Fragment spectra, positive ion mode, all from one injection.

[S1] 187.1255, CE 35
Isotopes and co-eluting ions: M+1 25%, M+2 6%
88.0217	100	C3H6NS+ (loss of C6H13N)
187.1249	51	precursor
83.0861	14	C6H11+
183.1850	10
109.1015	10	C8H13+ (loss of CH6N2S)
Result: Tentative composition C9H19N2S+. Confidence 0.81. Observed at 1531 s.

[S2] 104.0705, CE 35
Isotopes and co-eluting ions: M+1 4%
86.0602	100	C4H8NO+ (loss of H2O)
104.0705	83	precursor
57.0341	18	C3H5O+ (loss of CH5NO)
87.0444	17	C4H7O2+ (loss of NH3)
75.0445	8	C3H7O2+ (loss of CH3N)
58.0655	7	C3H8N+ (loss of CH2O2)
69.9422	6
102.0217	6
Result: Tentatively 3-aminoisobutanoic acid, CC(CN)C(=O)O (C4H9NO2, [M+H]+). Confidence 0.61. Observed at 1531 s.
Ranked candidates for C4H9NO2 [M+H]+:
3-aminoisobutanoic acid, CC(CN)C(=O)O, p=61%
none of these, p=39%

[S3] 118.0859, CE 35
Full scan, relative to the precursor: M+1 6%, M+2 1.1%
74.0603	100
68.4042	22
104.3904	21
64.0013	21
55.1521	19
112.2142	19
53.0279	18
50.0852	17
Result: The ion is C5H12NO2+. Much of the strong signal is not assigned to this ion. Observed at 1535 s.

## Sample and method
Source: Mus musculus
Mass spectrometer: Thermo Q Exactive Orbitrap
Health: normal pregnancy (euglycemic)
Material: fetal brain
Genotype: wild type dam
Treatment: 13C-glucose infusion of dam for 3 hours
Time: embryonic day 18
Run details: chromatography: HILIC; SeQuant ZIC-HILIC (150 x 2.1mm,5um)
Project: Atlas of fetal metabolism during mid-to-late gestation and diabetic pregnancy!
